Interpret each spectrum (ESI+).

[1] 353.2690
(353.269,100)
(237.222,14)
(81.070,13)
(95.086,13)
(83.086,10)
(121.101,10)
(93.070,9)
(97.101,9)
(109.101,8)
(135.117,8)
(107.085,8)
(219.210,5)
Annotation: Ion formula probably C21H37O4+. Elutes at 958 s.
Peak assignments: 353.269 precursor | 237.222 C16H29O+ | 219.210 C16H27+ | 135.117 C10H15+ | 121.101 C9H13+ | 109.101 C8H13+ | 107.085 C8H11+ | 97.101 C7H13+ | 95.086 C7H11+ | 93.070 C7H9+ | 83.086 C6H11+ | 81.070 C6H9+

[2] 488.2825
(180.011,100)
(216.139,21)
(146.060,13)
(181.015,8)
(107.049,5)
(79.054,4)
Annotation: Formula candidates: C28H42NO4S+ (score 0.40, explains 100%); C22H43NNaO9+ (score 0.14, explains 100%). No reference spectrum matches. Elutes at 893 s.

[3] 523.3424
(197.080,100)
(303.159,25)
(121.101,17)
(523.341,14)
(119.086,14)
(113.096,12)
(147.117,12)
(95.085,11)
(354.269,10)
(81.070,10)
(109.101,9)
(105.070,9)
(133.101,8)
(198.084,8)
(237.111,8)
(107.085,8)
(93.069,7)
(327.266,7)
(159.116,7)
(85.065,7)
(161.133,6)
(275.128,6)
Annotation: Formula candidates: C33H47O5+ (score 0.71, explains 88%). Under C33H47O5+: fragment formulas: 303.159 C18H23O4+, 275.128 C16H19O4+, 237.111 C13H17O4+, 197.080 C10H13O4+, 161.133 C12H17+, 159.116 C12H15+, 147.117 C11H15+, 133.101 C10H13+, 121.101 C9H13+, 119.086 C9H11+, 113.096 C7H13O+, 109.101 C8H13+, 107.085 C8H11+, 105.070 C8H9+, 95.085 C7H11+, 93.069 C7H9+, 85.065 C5H9O+, 81.070 C6H9+. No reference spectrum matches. Elutes at 916 s.

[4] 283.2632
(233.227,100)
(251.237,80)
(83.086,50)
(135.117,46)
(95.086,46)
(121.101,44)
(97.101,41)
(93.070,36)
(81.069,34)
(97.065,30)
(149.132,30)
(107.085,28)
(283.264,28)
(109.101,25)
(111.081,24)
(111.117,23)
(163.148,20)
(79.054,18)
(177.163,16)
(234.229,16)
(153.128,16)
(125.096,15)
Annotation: The ion is C18H35O2+. Likely class: Fatty Acyls. Elutes at 1525 s.
Peak assignments: 283.264 precursor | 251.237 C17H31O+ | 233.227 C17H29+ | 153.128 C10H17O+ | 149.132 C11H17+ | 135.117 C10H15+ | 125.096 C8H13O+ | 121.101 C9H13+ | 111.117 C8H15+ | 111.081 C7H11O+ | 109.101 C8H13+ | 107.085 C8H11+ | 97.101 C7H13+ | 97.065 C6H9O+ | 95.086 C7H11+ | 93.070 C7H9+ | 83.086 C6H11+ | 81.069 C6H9+ | 79.054 C6H7+

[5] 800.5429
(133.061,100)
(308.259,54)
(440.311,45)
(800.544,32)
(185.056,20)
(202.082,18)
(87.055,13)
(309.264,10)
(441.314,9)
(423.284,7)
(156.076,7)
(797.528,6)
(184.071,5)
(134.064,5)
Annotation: Small ions: 156.076 C6H10N3O2+, 87.055 C3H7N2O+. No confident formula. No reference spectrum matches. Elutes at 1163 s.

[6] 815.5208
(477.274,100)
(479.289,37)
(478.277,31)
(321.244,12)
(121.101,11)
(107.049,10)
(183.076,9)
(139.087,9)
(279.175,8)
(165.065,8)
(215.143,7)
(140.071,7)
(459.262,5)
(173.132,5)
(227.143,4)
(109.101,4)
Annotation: Small ions: 140.071 C7H10NO2+, 139.087 C7H11N2O+, 121.101 C9H13+, 107.049 C7H7O+. No confident formula. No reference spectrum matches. Elutes at 862 s.

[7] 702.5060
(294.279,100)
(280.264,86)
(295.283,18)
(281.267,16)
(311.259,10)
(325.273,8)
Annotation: [M+H]+ of C38H72NO8P; a weak lead is CCCCCCC=CCCCCCCCC(=O)OCC(O)COP(=O)(O)OCCNC(=O)CCCCCCCC=CCCCCCCC or something close to it. Likely class: Glycerophospholipids. Elutes at 1217 s.
Peak assignments: 325.273 C20H37O3+ | 311.259 C19H35O3+ | 294.279 C19H36NO+ | 280.264 C18H34NO+
Candidates for C38H72NO8P [M+H]+, with the chance of each: CCCCCCC=CCCCCCCCC(=O)OCC(O)COP(=O)(O)OCCNC(=O)CCCCCCCC=CCCCCCCC: 36% | CCCCCCC=CCCCCCCCC(=O)NCCOP(=O)(O)OCC(O)COC(=O)CCCCCCCC=CCCCCCCC: 23% | none of these: 41%

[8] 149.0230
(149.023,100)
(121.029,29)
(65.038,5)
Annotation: The ion is C8H5O3+. Elutes at 1128 s.
Peak assignments: 149.023 precursor | 121.029 C7H5O2+ | 65.038 C5H5+

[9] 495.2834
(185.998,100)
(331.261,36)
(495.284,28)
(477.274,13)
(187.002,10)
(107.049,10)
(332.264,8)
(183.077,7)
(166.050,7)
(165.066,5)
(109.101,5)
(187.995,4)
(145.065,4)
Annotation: The ion is C29H39N2O5+. This scan alone may not settle the call. Much of the strong signal is not assigned to this ion. Elutes at 1008 s.

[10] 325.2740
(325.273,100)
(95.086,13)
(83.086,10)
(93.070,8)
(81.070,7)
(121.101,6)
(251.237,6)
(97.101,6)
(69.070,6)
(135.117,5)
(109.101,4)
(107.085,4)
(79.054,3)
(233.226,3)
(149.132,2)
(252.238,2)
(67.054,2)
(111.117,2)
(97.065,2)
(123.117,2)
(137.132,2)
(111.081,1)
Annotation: Ion C20H37O3+, likely [M+H-H2O]+ of C20H38O4; structure open. Likely class: Glycerolipids. Elutes at 916 s.
Peak assignments: 325.273 precursor | 251.237 C17H31O+ | 233.226 C17H29+ | 149.132 C11H17+ | 137.132 C10H17+ | 135.117 C10H15+ | 123.117 C9H15+ | 121.101 C9H13+ | 111.117 C8H15+ | 111.081 C7H11O+ | 109.101 C8H13+ | 107.085 C8H11+ | 97.101 C7H13+ | 97.065 C6H9O+ | 95.086 C7H11+ | 93.070 C7H9+ | 83.086 C6H11+ | 81.070 C6H9+ | 79.054 C6H7+ | 69.070 C5H9+ | 67.054 C5H7+

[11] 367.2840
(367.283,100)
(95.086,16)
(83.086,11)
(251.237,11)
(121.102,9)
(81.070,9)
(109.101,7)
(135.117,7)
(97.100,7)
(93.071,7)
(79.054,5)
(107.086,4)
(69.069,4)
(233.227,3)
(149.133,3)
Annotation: Ion formula probably C22H39O4+. Elutes at 1002 s.
Peak assignments: 367.283 precursor | 251.237 C17H31O+ | 233.227 C17H29+ | 149.133 C11H17+ | 135.117 C10H15+ | 121.102 C9H13+ | 109.101 C8H13+ | 107.086 C8H11+ | 97.100 C7H13+ | 95.086 C7H11+ | 83.086 C6H11+ | 81.070 C6H9+ | 79.054 C6H7+ | 69.069 C5H9+

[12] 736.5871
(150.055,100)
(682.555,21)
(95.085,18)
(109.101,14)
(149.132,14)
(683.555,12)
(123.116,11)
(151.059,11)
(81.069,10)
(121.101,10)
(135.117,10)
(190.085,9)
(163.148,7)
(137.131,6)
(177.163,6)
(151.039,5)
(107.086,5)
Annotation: Precursor loses 3 H2O to 682.555. Formula candidates: C47H78NO5+ (score 0.71, explains 81%). Under C47H78NO5+: main product ions: 682.555 C47H72NO2+, 190.085 C11H12NO2+, 163.148 C12H19+, 151.039 C8H7O3+, 150.055 C8H8NO2+, 149.132 C11H17+, 135.117 C10H15+, 123.116 C9H15+, 121.101 C9H13+, 109.101 C8H13+, 107.086 C8H11+, 95.085 C7H11+, 81.069 C6H9+. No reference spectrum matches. Elutes at 1039 s.

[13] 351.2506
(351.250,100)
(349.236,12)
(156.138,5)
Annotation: The ion is C19H36NaO4+. This ion alone may not settle the call. Elutes at 896 s.

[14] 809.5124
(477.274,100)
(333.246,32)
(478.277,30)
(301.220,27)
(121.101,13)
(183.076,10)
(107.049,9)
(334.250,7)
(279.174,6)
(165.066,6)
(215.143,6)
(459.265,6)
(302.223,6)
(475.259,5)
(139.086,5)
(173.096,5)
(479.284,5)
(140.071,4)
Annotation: Small ions: 121.101 C9H13+, 107.049 C7H7O+. No confident formula. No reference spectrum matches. Elutes at 820 s.

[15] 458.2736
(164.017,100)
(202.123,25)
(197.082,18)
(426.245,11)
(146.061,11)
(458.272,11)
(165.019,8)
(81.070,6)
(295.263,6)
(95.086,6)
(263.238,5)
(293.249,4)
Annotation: Small ions: 95.086 C7H11+, 81.070 C6H9+. No confident formula. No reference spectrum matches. Elutes at 970 s.

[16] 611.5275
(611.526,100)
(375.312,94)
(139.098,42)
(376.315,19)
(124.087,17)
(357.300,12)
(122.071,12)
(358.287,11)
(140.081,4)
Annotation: Ion C36H69N2O5+, likely [M+H]+ of C36H68N2O5; structure open. Likely class: Carboxylic acids and derivatives. The selected precursor is its M+2 isotope peak. Elutes at 1258 s.

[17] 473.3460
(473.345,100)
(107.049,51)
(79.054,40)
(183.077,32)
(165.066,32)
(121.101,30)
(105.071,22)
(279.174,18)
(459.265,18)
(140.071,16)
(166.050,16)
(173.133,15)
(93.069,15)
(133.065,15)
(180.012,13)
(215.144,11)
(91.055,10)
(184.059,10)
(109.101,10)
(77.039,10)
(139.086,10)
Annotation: Small ions: 173.133 C13H17+, 140.071 C7H10NO2+, 121.101 C9H13+, 109.101 C8H13+, 105.071 C8H9+, 93.069 C7H9+, 91.055 C7H7+, 79.054 C6H7+, 77.039 C6H5+. Often a marker: 91.055 (benzyl or tropylium); isomers are possible. No confident formula. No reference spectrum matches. Elutes at 849 s.

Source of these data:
Sample origin: Pseudoalteromonas
MS platform: impact II
Study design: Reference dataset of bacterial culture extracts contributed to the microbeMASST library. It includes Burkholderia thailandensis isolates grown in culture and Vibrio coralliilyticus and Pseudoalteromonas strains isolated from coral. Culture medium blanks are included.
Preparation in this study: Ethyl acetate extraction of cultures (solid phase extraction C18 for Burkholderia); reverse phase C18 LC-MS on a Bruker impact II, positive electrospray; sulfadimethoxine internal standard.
Sample: material: bacterial culture from coral isolate; extract: dried (lyophilized) material
